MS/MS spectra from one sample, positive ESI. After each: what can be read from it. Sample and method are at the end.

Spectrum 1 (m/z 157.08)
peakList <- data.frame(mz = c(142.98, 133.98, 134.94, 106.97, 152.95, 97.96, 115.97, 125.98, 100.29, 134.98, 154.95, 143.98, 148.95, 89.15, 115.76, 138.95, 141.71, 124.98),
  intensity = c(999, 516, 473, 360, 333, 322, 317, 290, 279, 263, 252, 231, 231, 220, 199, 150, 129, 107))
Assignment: Tentative composition C6H14NaO3+. The call may need more than this one scan. RT 2.9 min.

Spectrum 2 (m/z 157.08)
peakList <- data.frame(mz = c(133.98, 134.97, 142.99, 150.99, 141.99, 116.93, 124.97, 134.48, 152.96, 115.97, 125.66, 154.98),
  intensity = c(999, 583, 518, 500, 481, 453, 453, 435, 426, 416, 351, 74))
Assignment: Tentative composition C6H14NaO3+. The call may need more than this one scan. RT 5.6 min.

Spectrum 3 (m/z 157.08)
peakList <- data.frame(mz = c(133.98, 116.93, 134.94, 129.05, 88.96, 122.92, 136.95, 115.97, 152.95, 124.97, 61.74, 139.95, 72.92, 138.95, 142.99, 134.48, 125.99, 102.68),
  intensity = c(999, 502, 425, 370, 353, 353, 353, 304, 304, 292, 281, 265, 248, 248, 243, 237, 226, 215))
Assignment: Tentative composition C6H14NaO3+. The call may need more than this one scan. RT 3.6 min.

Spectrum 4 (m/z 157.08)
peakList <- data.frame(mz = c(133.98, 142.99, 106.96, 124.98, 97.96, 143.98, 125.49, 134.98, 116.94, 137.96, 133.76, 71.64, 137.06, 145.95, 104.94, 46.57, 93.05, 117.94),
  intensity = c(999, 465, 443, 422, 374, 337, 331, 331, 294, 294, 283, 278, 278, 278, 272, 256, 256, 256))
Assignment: Tentative composition C6H14NaO3+. The call may need more than this one scan. RT 2.2 min.

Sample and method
MS platform: maXis
Run type: blank
Data set: ICBG Stuffs Upload
Accession: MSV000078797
